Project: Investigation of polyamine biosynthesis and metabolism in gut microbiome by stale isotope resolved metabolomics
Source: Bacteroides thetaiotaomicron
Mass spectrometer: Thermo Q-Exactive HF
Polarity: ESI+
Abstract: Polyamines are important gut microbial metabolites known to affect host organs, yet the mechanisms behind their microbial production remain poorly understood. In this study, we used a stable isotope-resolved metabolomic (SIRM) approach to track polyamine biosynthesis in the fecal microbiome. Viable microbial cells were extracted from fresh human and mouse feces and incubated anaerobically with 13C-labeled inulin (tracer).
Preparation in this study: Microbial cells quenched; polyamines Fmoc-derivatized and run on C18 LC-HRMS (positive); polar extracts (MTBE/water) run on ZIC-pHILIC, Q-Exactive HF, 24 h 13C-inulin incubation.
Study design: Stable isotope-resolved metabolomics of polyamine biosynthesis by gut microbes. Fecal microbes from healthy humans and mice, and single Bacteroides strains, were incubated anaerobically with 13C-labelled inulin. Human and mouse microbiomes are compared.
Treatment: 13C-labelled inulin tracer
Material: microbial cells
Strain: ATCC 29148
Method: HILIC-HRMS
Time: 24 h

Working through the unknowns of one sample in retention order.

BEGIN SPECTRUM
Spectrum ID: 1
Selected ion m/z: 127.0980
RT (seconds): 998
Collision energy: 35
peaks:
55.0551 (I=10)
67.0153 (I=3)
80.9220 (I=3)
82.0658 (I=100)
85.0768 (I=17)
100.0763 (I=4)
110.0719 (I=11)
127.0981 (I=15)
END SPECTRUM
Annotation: The ion is C5H11N4+.

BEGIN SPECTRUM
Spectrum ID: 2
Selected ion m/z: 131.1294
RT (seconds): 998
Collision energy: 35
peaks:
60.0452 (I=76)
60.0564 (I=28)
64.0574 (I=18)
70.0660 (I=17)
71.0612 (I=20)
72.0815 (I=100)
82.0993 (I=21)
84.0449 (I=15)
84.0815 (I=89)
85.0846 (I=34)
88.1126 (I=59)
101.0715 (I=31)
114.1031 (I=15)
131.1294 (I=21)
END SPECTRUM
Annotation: Tentatively Agmatine, N=C(N)NCCCCN or a related isomer (C5H14N4, [M+H]+). The spectrum may be mixed.

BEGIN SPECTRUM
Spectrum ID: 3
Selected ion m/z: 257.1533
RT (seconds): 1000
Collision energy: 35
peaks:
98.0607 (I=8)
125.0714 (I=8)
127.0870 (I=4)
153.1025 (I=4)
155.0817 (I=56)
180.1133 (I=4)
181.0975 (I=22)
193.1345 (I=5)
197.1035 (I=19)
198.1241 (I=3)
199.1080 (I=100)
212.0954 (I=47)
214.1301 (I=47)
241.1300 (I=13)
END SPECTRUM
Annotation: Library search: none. Formula: undetermined. Mass differences fit C2H7N to 212.0954.

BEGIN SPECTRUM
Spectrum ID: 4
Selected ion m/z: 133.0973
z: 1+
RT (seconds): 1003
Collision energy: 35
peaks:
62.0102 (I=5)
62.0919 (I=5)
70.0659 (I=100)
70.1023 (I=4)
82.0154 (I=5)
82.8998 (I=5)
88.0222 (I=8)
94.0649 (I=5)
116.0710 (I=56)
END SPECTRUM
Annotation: Likely Ornithine, NCCCC(N)C(=O)O (C5H12N2O2, [M+H]+).
Candidates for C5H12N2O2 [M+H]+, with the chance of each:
Ornithine, NCCCC(N)C(=O)O 0.81
other 0.19
Assigned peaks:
70.0659 = C4H8N+
116.0710 = C5H10NO2+

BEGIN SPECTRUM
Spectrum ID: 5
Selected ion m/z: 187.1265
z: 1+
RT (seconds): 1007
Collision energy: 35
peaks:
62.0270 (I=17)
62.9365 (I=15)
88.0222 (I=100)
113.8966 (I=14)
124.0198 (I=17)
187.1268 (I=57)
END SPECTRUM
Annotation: Tentative composition C9H19N2S+.
Assigned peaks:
88.0222 = C3H6NS+
187.1268 = C9H19N2S+ (precursor)

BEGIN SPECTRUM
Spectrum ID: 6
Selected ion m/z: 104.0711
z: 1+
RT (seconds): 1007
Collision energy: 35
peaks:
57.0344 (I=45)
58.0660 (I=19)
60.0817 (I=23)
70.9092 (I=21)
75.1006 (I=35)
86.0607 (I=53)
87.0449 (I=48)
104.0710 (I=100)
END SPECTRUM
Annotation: Likely 3-aminoisobutanoic acid, CC(CN)C(=O)O or a close isomer (C4H9NO2, [M+H]+). Likely class: Carboxylic acids and derivatives.
Candidates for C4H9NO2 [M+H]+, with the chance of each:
3-aminoisobutanoic acid, CC(CN)C(=O)O 0.43
other 0.57
Assigned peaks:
57.0344 = C3H5O+
58.0660 = C3H8N+
60.0817 = C3H10N+
86.0607 = C4H8NO+
87.0449 = C4H7O2+
104.0710 = C4H10NO2+ (precursor)

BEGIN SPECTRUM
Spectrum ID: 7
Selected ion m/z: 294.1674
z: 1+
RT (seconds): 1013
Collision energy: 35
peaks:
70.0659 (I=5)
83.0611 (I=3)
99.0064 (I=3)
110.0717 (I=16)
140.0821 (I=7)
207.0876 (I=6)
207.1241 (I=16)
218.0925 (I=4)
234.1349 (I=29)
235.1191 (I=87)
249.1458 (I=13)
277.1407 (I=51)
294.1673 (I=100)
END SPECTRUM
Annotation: C12H20N7O2+; most likely C12H19N7O2 as [M+H]+. No structure assigned.
Candidates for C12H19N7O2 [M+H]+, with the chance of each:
N=C(N)NCCCC1NC(=O)C(Cc2cnc[nH]2)NC1=O (in silico) 0.20
other 0.80
Assigned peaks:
70.0659 = C4H8N+
110.0717 = C5H8N3+
140.0821 = C6H10N3O+
207.0876 = C9H11N4O2+
207.1241 = C10H15N4O+
234.1349 = C11H16N5O+
235.1191 = C11H15N4O2+
294.1673 = C12H20N7O2+ (precursor)

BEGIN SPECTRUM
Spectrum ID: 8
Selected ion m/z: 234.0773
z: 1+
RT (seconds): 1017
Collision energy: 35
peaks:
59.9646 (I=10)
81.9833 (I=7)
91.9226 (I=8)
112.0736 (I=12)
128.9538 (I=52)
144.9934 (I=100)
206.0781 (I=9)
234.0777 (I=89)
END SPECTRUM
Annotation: Tentative composition C7H17NNaO4S+. Likely class: Organic sulfonic acids and derivatives.
Candidates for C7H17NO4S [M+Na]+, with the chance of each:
C[N+](C)(CCO)CCCS(=O)(=O)[O-] 0.49
other 0.51
Assigned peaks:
112.0736 = C4H11NNaO+
144.9934 = C3H6NaO3S+
234.0777 = C7H17NNaO4S+ (precursor)
